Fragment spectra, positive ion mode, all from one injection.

{"Id": "F1", "PrecMz": 191.1541, "Z": "1+", "peaks": {"148.1118": [82.1, "C10H14N+ (C2H5N lost)"],"149.0826": 4.8,"174.1278": [13.7, "C12H16N+ (NH3 lost)"],"191.1534": [100.0, "C12H19N2+ (precursor)"]}}
ID: Likely formula C12H18N2 ([M+H]+, ion C12H19N2+). Confidence 0.89. Eluted at 8.4 min.

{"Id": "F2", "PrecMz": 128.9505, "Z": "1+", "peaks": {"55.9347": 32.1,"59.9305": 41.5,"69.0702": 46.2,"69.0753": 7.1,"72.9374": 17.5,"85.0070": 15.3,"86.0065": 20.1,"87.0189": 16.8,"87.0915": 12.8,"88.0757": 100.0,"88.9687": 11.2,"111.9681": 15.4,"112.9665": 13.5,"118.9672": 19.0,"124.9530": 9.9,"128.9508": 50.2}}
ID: Reads as inorganic or metal-containing ion. This scan alone may not settle the call. Confidence 0.78. Eluted at 8.5 min.

{"Id": "F3", "PrecMz": 219.1492, "Z": "1+", "peaks": {"72.0813": [2.7, "C4H10N+"],"76.0542": 1.8,"108.8915": 2.4,"134.0963": [4.6, "C9H12N+ (C4H7NO lost)"],"136.9639": 4.5,"148.1118": [24.6, "C10H14N+ (C3H5NO lost)"],"154.9742": 14.7,"155.9339": 3.4,"160.1120": [11.4, "C11H14N+ (C2H5NO lost)"],"162.1275": [5.0, "C11H16N+ (C2H3NO lost)"],"174.1275": [11.8, "C12H16N+ (CH3NO lost)"],"176.1436": [11.2, "C12H18N+ (HNCO lost)"],"202.1585": 3.5,"203.8401": 2.4,"219.1492": [100.0, "C13H19N2O+ (precursor)"]}}
ID: Likely formula C13H18N2O ([M+H]+, ion C13H19N2O+). Confidence 0.85. Eluted at 8.6 min.

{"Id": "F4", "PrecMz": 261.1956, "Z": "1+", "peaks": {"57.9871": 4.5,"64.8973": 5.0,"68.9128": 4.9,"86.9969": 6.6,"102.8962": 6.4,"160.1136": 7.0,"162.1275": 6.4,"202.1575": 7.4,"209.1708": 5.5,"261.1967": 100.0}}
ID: Tentative composition C16H25N2O+. This scan alone may not settle the call. Eluted at 8.7 min.

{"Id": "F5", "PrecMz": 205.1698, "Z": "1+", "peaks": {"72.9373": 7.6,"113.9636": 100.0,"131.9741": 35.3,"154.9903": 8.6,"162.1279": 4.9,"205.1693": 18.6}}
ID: Tentative composition C13H21N2+. This spectrum alone may not be enough to confirm it. Much of the strong signal is not assigned to this ion. Eluted at 8.7 min.

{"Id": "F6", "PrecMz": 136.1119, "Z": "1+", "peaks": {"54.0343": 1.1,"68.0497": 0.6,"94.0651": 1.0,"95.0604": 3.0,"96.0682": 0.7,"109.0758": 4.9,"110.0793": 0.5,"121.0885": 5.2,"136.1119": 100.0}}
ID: Ion formula C9H14N+; adduct and structure open. Eluted at 9.3 min.

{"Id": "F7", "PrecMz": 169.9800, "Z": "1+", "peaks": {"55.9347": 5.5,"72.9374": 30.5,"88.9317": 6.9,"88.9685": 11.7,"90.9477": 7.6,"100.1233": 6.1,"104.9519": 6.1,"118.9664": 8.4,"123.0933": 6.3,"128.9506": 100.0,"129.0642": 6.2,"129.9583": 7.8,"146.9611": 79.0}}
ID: Reads as inorganic or metal-containing ion. Confidence 0.80. Eluted at 9.9 min.

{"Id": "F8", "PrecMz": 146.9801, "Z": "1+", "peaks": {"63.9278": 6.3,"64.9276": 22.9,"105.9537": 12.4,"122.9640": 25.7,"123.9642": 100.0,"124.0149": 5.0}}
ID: Reads as inorganic or metal-containing ion. Confidence 0.80. Eluted at 11.9 min.

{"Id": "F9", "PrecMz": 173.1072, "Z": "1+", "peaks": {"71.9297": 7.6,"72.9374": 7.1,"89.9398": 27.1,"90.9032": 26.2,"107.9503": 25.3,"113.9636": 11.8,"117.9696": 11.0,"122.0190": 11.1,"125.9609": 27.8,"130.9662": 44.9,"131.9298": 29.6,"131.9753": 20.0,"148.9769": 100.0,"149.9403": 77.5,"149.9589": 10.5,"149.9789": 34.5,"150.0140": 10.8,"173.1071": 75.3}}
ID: Reads as inorganic or metal-containing ion. Confidence 0.80. Eluted at 12.1 min.

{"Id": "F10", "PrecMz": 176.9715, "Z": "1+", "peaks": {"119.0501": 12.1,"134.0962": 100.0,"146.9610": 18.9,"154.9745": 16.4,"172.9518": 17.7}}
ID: Reads as inorganic or metal-containing ion. This scan alone may not settle the call. Confidence 0.78. Eluted at 12.1 min.

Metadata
Organism or sample type: Rattus norvegicus
Instrument: Q Exactive
Sample: setting: site MI; method: C18 reverse phase, positive mode, Q Exactive; material: cecum; extract: 50% MeOH
Project: CMI - SEED - Cecum Metabolomics
Accession: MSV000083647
